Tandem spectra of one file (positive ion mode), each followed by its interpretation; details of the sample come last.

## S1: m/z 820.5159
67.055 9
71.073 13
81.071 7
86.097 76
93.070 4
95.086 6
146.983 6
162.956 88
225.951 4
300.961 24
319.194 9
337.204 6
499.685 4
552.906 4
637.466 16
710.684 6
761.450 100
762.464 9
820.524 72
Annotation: Low-mass fragments fit 95.086 C7H11+, 86.097 C5H12N+, 81.071 C6H9+, 67.055 C5H7+. It comes off at 9.0 min. Collision energy 40.

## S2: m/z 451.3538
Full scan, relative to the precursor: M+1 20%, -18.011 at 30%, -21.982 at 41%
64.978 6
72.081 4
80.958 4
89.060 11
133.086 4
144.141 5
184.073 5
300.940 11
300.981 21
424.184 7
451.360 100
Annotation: Low-mass fragments fit 89.060 C4H9O2+, 72.081 C4H10N+. It comes off at 9.0 min. Collision energy 40.

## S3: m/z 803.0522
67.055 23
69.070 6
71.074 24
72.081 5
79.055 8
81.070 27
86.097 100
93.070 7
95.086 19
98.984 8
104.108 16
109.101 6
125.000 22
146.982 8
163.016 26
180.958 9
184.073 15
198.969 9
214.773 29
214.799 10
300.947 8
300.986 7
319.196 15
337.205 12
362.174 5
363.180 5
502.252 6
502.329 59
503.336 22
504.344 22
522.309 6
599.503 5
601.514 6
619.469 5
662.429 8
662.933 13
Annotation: Low-mass fragments fit 109.101 C8H13+, 104.108 C5H14NO+, 95.086 C7H11+, 93.070 C7H9+, 86.097 C5H12N+, 81.070 C6H9+, 79.055 C6H7+, 69.070 C5H9+, 67.055 C5H7+. The spectrum may be mixed. It comes off at 9.0 min. Collision energy 40.

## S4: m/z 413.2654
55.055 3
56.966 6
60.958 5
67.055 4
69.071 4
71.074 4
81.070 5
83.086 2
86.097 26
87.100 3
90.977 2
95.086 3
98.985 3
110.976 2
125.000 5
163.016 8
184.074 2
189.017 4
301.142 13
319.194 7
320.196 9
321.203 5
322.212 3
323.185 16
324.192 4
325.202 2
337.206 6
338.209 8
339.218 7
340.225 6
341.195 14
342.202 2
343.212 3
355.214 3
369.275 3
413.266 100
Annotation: Low-mass fragments fit 95.086 C7H11+, 86.097 C5H12N+, 83.086 C6H11+, 81.070 C6H9+, 69.071 C5H9+, 67.055 C5H7+, 55.055 C4H7+. Candidate ion formulas, none certain: C21H37N2O6+ (65% of fragment height). The spectrum may be mixed. It comes off at 9.0 min. Collision energy 40.

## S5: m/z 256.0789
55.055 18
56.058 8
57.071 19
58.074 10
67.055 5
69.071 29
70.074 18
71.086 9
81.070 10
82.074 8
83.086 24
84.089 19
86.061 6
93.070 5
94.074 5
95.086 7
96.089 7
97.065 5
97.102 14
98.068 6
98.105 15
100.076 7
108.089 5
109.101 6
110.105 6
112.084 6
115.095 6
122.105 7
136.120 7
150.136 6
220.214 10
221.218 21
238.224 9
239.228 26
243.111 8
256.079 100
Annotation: Low-mass fragments fit 100.076 C5H10NO+, 97.065 C6H9O+, 86.061 C4H8NO+, 71.086 C5H11+, 69.071 C5H9+, 67.055 C5H7+, 57.071 C4H9+, 55.055 C4H7+. The spectrum may be mixed. It comes off at 9.0 min. Collision energy 40.

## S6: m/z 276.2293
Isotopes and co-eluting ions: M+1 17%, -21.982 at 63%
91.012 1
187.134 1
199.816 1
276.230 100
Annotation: Composition C16H31NNaO+; not identified further. This ion alone may not settle the call. It comes off at 9.0 min. Collision energy 40.

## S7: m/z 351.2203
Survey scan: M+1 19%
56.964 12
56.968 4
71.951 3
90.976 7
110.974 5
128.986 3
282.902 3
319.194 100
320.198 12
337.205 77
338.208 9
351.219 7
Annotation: Mass differences fit CH4O to 319.194. Candidate ion formulas, none certain: C17H35O5S+ (44% of fragment height). It comes off at 9.0 min. Collision energy 40.

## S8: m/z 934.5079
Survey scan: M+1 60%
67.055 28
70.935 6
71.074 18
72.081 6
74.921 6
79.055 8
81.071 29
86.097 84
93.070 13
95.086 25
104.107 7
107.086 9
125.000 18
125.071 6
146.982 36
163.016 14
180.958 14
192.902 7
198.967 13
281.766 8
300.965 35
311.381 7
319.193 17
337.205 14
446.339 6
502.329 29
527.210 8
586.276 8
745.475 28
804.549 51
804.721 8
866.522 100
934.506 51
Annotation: Low-mass fragments fit 107.086 C8H11+, 104.107 C5H14NO+, 95.086 C7H11+, 93.070 C7H9+, 86.097 C5H12N+, 81.071 C6H9+, 79.055 C6H7+, 72.081 C4H10N+, 67.055 C5H7+. It comes off at 9.1 min. Collision energy 40.

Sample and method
Organism: Triticum aestivum
MS platform: Thermo Q Exactive HF-X Orbitrap
Run details: material: grain; strain: Zhengmai 7698; method: positive polarity, C18; extract: 80% methanol; cultivar: ZM7698; chromatography: Reversed phase; Thermo Hypersil GOLD C18 (100 x 2.1mm, 1.9um)
Title: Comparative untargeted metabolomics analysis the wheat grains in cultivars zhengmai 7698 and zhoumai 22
